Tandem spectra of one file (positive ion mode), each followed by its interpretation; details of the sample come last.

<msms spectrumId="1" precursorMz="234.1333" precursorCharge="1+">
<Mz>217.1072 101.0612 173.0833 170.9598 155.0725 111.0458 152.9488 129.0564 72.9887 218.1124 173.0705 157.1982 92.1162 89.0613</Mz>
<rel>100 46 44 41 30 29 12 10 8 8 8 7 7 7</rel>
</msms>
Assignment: Mass differences fit NH3 to 217.1072. [M+NH4]+ of C10H16O5, probably Lactone G (AA-DEG), O=C1CCCCC(=O)OCCOCCO1. A better scan would help confirm this. Elutes at 1.3 min.
Structure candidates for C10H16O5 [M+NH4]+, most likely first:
- Lactone G (AA-DEG), O=C1CCCCC(=O)OCCOCCO1: 0.80
- not listed: 0.20

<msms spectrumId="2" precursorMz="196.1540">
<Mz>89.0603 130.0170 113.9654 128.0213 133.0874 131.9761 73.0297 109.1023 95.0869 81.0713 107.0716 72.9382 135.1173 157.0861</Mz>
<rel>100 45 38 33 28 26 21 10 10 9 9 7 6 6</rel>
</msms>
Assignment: C8H22NO4+; most likely C8H18O4 as [M+NH4]+. No structure assigned. Elutes at 1.3 min.

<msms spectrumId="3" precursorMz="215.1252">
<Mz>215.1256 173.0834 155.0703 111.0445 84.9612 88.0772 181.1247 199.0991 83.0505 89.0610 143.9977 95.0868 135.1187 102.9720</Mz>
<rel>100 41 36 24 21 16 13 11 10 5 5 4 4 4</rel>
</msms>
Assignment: Fragments with one fitting formula: 89.0610 C4H9O2+. No confident formula. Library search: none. Elutes at 1.5 min.

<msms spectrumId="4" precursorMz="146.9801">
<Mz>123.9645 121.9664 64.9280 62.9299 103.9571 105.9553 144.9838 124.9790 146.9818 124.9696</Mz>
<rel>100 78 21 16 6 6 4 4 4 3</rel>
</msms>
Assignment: Likely inorganic or metal-containing ion. Elutes at 1.4 min.

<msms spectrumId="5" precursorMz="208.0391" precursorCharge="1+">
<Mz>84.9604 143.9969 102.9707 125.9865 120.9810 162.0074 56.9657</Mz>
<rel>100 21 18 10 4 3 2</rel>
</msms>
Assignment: Probably not a sample metabolite as such: calcium adduct ion, CaC7H10N3O2+. Elutes at 1.5 min.

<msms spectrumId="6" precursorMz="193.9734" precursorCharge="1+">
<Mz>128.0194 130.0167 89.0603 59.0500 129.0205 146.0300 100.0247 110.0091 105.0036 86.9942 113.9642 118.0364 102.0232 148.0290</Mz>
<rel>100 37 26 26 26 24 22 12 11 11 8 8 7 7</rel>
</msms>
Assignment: No confident formula. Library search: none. Elutes at 1.4 min.

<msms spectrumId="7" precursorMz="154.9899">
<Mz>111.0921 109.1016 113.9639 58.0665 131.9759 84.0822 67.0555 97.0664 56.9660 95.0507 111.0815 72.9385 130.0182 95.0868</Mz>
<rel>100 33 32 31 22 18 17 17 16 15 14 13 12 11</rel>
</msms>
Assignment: No confident formula. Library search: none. Elutes at 1.6 min.

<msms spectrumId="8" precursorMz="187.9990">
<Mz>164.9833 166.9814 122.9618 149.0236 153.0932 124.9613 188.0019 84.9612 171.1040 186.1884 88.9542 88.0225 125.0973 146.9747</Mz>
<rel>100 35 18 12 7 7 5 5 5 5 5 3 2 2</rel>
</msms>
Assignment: Likely inorganic or metal-containing ion. Elutes at 1.3 min.

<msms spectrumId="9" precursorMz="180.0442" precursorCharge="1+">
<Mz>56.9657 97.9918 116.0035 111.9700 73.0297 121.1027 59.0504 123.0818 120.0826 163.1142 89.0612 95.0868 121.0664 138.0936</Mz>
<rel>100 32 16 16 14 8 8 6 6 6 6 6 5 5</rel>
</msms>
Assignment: Probably not a sample metabolite as such: calcium adduct ion, CaC6H10N3O+. Elutes at 1.3 min.

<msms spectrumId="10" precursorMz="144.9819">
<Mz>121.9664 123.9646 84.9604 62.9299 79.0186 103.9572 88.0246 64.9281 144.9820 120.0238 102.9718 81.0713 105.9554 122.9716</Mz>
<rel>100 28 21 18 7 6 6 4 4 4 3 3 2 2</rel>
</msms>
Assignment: Likely inorganic or metal-containing ion. Elutes at 1.2 min.

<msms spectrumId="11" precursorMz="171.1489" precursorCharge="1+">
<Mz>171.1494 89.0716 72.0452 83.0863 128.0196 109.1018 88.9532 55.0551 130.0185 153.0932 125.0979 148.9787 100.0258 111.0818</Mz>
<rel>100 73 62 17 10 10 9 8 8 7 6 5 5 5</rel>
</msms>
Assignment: Assigned ions: 89.0716 C3H9N2O+, 83.0863 C6H11+, 72.0452 C3H6NO+. C9H19N2O+; most likely C9H18N2O as [M+H]+. No structure assigned. Elutes at 1.3 min.
Structure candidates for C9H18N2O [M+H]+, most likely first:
- 3-Cyclohexyl-1,1-dimethylurea, CN(C)C(=O)NC1CCCCC1: 0.48
- not listed: 0.52

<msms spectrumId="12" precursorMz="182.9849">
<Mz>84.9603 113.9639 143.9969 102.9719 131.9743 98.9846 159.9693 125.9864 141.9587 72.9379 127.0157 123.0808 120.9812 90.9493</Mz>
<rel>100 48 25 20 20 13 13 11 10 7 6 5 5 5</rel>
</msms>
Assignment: Likely inorganic or metal-containing ion. Elutes at 1.6 min.

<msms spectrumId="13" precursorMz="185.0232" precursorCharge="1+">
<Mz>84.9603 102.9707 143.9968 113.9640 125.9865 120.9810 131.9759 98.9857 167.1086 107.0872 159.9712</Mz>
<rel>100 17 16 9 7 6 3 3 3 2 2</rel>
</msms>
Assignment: Probably not a sample metabolite as such: calcium adduct ion, CaC6H8N3Na+. Elutes at 1.2 min.

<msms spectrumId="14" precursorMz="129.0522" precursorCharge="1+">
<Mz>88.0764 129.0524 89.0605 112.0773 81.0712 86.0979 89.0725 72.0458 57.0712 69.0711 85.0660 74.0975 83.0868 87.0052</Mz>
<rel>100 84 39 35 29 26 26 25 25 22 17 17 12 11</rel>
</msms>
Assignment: Mass differences fit C3H6 to 87.0052. Fragments with one fitting formula: 89.0605 C4H9O2+, 57.0712 C4H9+. No confident formula. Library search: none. Elutes at 1.3 min.

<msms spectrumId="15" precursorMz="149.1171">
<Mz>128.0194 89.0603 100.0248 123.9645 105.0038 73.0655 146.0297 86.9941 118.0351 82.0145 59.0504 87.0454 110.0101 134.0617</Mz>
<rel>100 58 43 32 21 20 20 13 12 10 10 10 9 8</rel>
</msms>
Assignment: Peaks explained: 89.0603 C4H9O2+, 87.0454 C4H7O2+, 73.0655 C4H9O+, 59.0504 C3H7O+. C7H17O3+; most likely C7H16O3 as [M+H]+. No structure assigned. Some main peaks are unassigned, so the spectrum may be mixed. Elutes at 1.5 min.

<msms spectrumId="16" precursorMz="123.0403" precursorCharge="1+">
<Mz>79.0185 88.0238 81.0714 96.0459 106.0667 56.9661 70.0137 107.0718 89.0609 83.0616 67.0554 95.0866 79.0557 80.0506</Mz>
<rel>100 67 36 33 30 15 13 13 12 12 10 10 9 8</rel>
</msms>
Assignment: No confident formula. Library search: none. Elutes at 1.6 min.

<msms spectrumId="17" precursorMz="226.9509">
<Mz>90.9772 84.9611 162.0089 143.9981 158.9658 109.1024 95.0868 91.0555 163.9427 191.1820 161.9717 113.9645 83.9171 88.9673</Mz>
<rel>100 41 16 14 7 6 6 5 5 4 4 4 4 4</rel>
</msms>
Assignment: Likely inorganic or metal-containing ion. Elutes at 1.4 min.

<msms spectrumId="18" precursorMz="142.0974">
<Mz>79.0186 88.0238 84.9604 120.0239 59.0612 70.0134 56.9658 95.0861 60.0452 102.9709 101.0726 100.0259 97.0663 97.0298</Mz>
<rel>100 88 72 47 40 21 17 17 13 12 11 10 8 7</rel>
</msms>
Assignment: C6H12N3O+; most likely C6H11N3O as [M+H]+. No structure assigned. Some main peaks are unassigned, so the spectrum may be mixed. Elutes at 1.3 min.

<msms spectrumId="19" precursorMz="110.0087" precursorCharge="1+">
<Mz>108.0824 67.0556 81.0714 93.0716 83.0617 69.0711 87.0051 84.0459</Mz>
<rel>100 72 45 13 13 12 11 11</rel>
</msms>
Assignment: No confident formula. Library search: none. Elutes at 1.6 min.

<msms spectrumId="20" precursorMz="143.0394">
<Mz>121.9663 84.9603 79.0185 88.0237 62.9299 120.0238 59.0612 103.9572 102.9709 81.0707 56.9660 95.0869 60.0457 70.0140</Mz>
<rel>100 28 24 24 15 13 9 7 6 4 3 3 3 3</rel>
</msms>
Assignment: No confident formula. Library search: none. Elutes at 1.4 min.

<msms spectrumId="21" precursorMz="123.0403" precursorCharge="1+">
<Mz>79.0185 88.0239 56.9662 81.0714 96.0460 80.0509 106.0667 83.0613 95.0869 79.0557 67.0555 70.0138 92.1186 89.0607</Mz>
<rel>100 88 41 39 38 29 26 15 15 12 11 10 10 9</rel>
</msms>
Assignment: No confident formula. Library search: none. Elutes at 1.2 min.

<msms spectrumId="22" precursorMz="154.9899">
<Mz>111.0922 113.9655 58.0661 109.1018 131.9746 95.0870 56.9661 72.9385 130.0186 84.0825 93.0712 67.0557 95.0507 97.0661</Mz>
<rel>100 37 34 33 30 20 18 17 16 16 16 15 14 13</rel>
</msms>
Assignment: No confident formula. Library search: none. Elutes at 1.2 min.

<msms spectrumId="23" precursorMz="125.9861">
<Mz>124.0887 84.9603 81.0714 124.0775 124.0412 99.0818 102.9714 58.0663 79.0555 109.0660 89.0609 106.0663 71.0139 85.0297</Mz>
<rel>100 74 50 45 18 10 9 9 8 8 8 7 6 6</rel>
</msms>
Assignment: No confident formula. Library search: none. Elutes at 1.2 min.

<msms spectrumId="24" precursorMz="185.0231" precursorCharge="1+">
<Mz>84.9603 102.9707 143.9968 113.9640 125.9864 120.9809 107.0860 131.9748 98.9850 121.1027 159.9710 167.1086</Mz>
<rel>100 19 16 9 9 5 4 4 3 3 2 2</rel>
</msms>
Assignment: Probably not a sample metabolite as such: calcium adduct ion, CaC6H8N3Na+. Elutes at 1.6 min.

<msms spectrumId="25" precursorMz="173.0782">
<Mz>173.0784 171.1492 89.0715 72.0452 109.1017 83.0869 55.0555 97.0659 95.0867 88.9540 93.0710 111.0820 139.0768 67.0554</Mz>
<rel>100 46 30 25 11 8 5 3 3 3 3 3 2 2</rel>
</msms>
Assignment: Best ion formula, uncertain: C6H14NaO4+. The call may need more than this one scan. Elutes at 1.2 min.

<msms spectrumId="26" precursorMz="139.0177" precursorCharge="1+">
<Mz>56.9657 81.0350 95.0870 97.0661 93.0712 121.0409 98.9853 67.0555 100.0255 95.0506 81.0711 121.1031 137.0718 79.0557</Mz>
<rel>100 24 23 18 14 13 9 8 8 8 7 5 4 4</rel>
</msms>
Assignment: Probably not a sample metabolite as such: calcium adduct ion, CaC4H7N2O+. A better scan would help confirm this. Elutes at 1.4 min.

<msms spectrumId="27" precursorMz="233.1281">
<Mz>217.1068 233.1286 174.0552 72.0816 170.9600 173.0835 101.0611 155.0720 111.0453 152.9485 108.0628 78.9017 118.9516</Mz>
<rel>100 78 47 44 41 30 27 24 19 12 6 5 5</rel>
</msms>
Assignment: Mass differences fit C3H9N to 174.0552. Best ion formula, uncertain: C13H17N2O2+. This ion alone may not settle the call. Elutes at 1.6 min.

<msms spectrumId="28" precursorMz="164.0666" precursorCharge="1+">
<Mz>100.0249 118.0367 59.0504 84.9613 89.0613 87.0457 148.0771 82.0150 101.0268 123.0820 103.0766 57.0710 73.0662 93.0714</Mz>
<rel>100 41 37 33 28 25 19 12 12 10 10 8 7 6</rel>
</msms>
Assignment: Fragments with one fitting formula: 93.0714 C7H9+. No confident formula. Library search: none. Elutes at 1.2 min.

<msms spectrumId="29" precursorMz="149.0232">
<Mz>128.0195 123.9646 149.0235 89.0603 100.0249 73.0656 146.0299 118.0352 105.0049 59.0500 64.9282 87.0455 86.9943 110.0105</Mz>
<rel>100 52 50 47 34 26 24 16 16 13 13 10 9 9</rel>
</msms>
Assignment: Best ion formula, uncertain: C8H5O3+. The call may need more than this one scan. Some main peaks are unassigned, so the spectrum may be mixed. Elutes at 1.3 min.

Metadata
Species named by the depositors: Law enforcement seizures, Powder
Sample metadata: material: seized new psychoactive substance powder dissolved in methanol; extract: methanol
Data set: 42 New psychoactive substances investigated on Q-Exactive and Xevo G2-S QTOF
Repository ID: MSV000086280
